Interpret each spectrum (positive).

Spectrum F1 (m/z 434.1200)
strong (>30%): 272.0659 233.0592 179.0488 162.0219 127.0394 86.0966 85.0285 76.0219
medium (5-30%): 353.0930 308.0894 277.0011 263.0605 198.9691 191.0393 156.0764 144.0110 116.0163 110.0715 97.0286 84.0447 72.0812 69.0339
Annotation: Precursor loses C6H10O5 to 272.0659. Fragments with one fitting formula: 156.0764 C6H10N3O2+, 127.0394 C6H7O3+, 86.0966 C5H12N+, 85.0285 C4H5O2+, 84.0447 C4H6NO+, 72.0812 C4H10N+, 69.0339 C4H5O+. Possible markers: 86.0966 (leucine or isoleucine immonium). Tentative formulas, best first: C20H24N3O4S2+ (score 0.43, explains 92%). Retention 0.5 min.

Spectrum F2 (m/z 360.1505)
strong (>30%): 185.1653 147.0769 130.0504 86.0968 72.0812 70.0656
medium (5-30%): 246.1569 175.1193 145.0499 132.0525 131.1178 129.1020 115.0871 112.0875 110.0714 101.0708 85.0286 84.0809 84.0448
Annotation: Fragments with one fitting formula: 130.0504 C5H8NO3+, 115.0871 C5H11N2O+, 101.0708 C4H9N2O+, 86.0968 C5H12N+, 85.0286 C4H5O2+, 84.0809 C5H10N+, 84.0448 C4H6NO+, 72.0812 C4H10N+, 70.0656 C4H8N+. Possible markers: 86.0968 (leucine or isoleucine immonium), 70.0656 (proline immonium). Tentative formulas, best first: C15H27N3O3PS+ (score 0.12, explains 93%). Retention 0.6 min.

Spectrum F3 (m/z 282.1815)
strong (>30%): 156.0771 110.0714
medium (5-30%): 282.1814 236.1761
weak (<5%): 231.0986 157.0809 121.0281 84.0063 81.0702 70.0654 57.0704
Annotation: [M+H]+ of C14H23N3O3; probably 3-(1H-imidazol-5-yl)-2-(octanoylamino)propanoic acid, CCCCCCCC(=O)NC(Cc1cnc[nH]1)C(=O)O or a near isomer. Confidence 0.90. Retention 3.2 min.
Ranked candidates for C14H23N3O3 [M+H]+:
- 18% 3-(1H-imidazol-5-yl)-2-(octanoylamino)propanoic acid, CCCCCCCC(=O)NC(Cc1cnc[nH]1)C(=O)O
- 82% other
Peaks:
- 57.0704: C4H9+
- 110.0714: C5H8N3+
- 121.0281: C7H5O2+
- 156.0771: C6H10N3O2+
- 236.1761: C13H22N3O+ loss of CH2O2
- 282.1814: C14H24N3O3+ (precursor)

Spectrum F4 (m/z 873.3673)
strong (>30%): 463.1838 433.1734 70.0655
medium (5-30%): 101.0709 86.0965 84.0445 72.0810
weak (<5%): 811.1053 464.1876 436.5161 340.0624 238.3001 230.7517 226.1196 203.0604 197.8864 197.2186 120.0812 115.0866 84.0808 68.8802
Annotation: Fragments with one fitting formula: 101.0709 C4H9N2O+, 86.0965 C5H12N+, 84.0445 C4H6NO+, 72.0810 C4H10N+, 70.0655 C4H8N+. Possible markers: 70.0655 (proline immonium). Retention 3.8 min.

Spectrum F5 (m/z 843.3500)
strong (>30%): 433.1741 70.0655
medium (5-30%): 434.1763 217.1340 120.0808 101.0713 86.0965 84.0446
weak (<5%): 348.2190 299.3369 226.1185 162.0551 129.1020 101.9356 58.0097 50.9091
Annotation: Fragments with one fitting formula: 120.0808 C8H10N+, 101.0713 C4H9N2O+, 86.0965 C5H12N+, 84.0446 C4H6NO+, 70.0655 C4H8N+. Possible markers: 86.0965 (leucine or isoleucine immonium), 84.0446 (glutamate or glutamine fragment), 70.0655 (proline immonium). Retention 3.8 min.

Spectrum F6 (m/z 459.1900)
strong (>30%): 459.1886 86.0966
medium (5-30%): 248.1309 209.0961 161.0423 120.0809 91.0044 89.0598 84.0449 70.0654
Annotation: Fragments with one fitting formula: 120.0809 C8H10N+, 89.0598 C4H9O2+, 86.0966 C5H12N+, 84.0449 C4H6NO+, 70.0654 C4H8N+. Possible markers: 120.0809 (phenylalanine immonium), 89.0598 (polyethylene glycol unit), 86.0966 (leucine or isoleucine immonium). Retention 3.8 min.

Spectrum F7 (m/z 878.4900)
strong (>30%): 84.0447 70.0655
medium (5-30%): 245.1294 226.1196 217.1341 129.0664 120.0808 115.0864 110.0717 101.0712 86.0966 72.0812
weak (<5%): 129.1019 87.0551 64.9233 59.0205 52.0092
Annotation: Fragments with one fitting formula: 120.0808 C8H10N+, 115.0864 C5H11N2O+, 101.0712 C4H9N2O+, 86.0966 C5H12N+, 84.0447 C4H6NO+, 72.0812 C4H10N+, 70.0655 C4H8N+. Possible markers: 120.0808 (phenylalanine immonium), 86.0966 (leucine or isoleucine immonium), 84.0447 (glutamate or glutamine fragment). Retention 3.9 min.

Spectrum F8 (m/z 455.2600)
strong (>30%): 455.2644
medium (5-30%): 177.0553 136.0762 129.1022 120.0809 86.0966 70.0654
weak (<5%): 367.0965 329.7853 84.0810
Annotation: Fragments with one fitting formula: 136.0762 C8H10NO+, 120.0809 C8H10N+, 86.0966 C5H12N+, 84.0810 C5H10N+, 70.0654 C4H8N+. Possible markers: 136.0762 (tyrosine immonium), 120.0809 (phenylalanine immonium), 86.0966 (leucine or isoleucine immonium). Tentative formulas, best first: C19H39N2O10+ (score 0.21, explains 84%). Retention 3.9 min.

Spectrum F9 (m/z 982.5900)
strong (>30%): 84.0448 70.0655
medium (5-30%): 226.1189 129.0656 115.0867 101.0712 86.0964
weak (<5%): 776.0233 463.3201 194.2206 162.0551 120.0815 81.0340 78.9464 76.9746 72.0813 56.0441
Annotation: Fragments with one fitting formula: 129.0656 C5H9N2O2+, 115.0867 C5H11N2O+, 101.0712 C4H9N2O+, 86.0964 C5H12N+, 84.0448 C4H6NO+, 70.0655 C4H8N+. Possible markers: 84.0448 (glutamate or glutamine fragment), 70.0655 (proline immonium). Retention 4.1 min.

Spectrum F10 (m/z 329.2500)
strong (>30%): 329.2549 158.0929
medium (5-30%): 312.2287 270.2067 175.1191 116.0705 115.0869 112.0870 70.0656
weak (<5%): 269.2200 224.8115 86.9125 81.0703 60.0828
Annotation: Fragments with one fitting formula: 116.0705 C5H10NO2+, 115.0869 C5H11N2O+, 81.0703 C6H9+, 70.0656 C4H8N+. Possible markers: 70.0656 (proline immonium). Retention 4.2 min.

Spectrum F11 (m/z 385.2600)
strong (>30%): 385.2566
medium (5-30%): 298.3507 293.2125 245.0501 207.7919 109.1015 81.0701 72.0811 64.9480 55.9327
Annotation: Composition C21H37O6+; not identified further. This scan alone may not settle the call. Retention 4.4 min.

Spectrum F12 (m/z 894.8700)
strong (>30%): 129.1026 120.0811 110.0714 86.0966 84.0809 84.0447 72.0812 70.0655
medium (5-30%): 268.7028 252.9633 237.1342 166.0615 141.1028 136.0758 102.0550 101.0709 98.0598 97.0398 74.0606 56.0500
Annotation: Fragments with one fitting formula: 141.1028 C7H13N2O+, 129.1026 C6H13N2O+, 120.0811 C8H10N+, 102.0550 C4H8NO2+, 101.0709 C4H9N2O+, 97.0398 C4H5N2O+, 86.0966 C5H12N+, 84.0809 C5H10N+, 84.0447 C4H6NO+, 74.0606 C3H8NO+, 72.0812 C4H10N+, 70.0655 C4H8N+, 56.0500 C3H6N+. Possible markers: 120.0811 (phenylalanine immonium), 86.0966 (leucine or isoleucine immonium), 84.0809 (lysine or pipecolate immonium). Retention 4.5 min.

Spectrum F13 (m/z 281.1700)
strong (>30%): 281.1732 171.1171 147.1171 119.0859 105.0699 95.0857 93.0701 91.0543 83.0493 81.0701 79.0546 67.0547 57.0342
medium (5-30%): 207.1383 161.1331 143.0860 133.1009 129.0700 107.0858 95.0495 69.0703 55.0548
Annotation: Fragments with one fitting formula: 161.1331 C12H17+, 147.1171 C11H15+, 119.0859 C9H11+, 107.0858 C8H11+, 105.0699 C8H9+, 95.0857 C7H11+, 95.0495 C6H7O+, 93.0701 C7H9+, 91.0543 C7H7+, 81.0701 C6H9+, 79.0546 C6H7+, 69.0703 C5H9+, 67.0547 C5H7+, 57.0342 C3H5O+, 55.0548 C4H7+. Possible markers: 91.0543 (benzyl or tropylium). Retention 4.5 min.

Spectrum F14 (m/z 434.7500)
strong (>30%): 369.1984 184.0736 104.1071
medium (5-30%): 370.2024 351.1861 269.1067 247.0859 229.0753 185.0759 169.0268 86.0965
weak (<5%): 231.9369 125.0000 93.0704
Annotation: Fragments with one fitting formula: 104.1071 C5H14NO+, 86.0965 C5H12N+. Possible markers: 104.1071 (choline). Retention 5.8 min.

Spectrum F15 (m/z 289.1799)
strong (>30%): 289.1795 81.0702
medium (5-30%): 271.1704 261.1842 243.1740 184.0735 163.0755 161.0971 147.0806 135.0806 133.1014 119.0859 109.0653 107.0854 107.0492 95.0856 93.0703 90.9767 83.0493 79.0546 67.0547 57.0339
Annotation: Precursor loses H2O to 271.1704, CO to 261.1842, CH2O2 to 243.1740. Fragments with one fitting formula: 133.1014 C10H13+, 119.0859 C9H11+, 109.0653 C7H9O+, 107.0854 C8H11+, 95.0856 C7H11+, 93.0703 C7H9+, 81.0702 C6H9+, 79.0546 C6H7+, 67.0547 C5H7+, 57.0339 C3H5O+. Retention 5.8 min.

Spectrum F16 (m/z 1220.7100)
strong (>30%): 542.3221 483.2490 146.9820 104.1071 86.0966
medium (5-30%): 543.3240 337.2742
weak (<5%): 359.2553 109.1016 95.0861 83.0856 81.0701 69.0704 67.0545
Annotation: Fragments with one fitting formula: 104.1071 C5H14NO+, 86.0966 C5H12N+. Possible markers: 104.1071 (choline), 86.0966 (leucine or isoleucine immonium). Retention 6.0 min.

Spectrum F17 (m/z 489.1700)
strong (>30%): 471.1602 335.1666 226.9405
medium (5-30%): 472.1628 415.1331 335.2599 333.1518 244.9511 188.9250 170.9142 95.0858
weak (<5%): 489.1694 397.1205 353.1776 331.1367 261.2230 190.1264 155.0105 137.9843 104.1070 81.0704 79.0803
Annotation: Precursor loses H2O to 471.1602. Fragments with one fitting formula: 95.0858 C7H11+. Retention 6.1 min.

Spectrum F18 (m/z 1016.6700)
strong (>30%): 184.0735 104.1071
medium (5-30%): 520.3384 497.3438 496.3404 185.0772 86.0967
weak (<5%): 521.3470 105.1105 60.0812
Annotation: Fragments with one fitting formula: 104.1071 C5H14NO+, 86.0967 C5H12N+. Possible markers: 104.1071 (choline). Retention 6.1 min.

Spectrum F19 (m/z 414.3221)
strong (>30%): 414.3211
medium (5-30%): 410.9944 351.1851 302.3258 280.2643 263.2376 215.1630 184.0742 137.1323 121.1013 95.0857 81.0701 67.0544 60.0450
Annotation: Best ion formula, uncertain: C23H44NO5+. This scan alone may not settle the call. Confidence 0.78. Retention 6.8 min.
Peaks:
- 60.0450: C2H6NO+
- 67.0544: C5H7+
- 81.0701: C6H9+
- 95.0857: C7H11+
- 121.1013: C9H13+
- 137.1323: C10H17+
- 184.0742: C9H12O4+•
- 263.2376: C18H31O+
- 280.2643: C18H34NO+
- 414.3211: C23H44NO5+ (precursor)

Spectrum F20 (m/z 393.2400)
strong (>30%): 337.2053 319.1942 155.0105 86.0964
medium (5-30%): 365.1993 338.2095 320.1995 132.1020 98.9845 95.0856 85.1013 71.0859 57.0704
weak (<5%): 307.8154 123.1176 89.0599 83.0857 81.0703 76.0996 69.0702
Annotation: Fragments with one fitting formula: 95.0856 C7H11+, 86.0964 C5H12N+, 85.1013 C6H13+, 71.0859 C5H11+, 57.0704 C4H9+. Possible markers: 86.0964 (leucine or isoleucine immonium). Retention 7.5 min.

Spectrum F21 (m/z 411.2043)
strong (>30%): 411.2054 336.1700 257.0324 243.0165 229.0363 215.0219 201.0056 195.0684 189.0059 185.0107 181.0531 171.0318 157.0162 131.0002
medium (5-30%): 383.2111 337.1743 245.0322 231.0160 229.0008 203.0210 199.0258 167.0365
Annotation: Likely metal adduct ion. Confidence 0.74. Retention 7.8 min.

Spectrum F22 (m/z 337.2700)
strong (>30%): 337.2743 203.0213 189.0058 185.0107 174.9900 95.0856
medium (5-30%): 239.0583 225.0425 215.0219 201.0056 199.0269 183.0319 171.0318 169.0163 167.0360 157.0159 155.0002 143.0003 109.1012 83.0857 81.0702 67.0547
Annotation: Fragments with one fitting formula: 109.1012 C8H13+, 95.0856 C7H11+, 83.0857 C6H11+, 81.0702 C6H9+, 67.0547 C5H7+. Retention 8.3 min.

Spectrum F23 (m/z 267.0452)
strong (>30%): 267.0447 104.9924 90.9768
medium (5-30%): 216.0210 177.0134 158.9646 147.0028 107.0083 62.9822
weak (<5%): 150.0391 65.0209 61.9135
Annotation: Precursor loses C6H10O5 to 104.9924. Tentative formulas, best first: C9H16O5PS+ (score 0.27, explains 69%). Retention 11.8 min.

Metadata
Sample origin: Mus musculus
Instrument: Q Exactive
Extract: methanol-water (1:1)
Material: stomach
Method: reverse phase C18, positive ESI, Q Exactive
Title: ABX 3D Mouse Plates 1-16
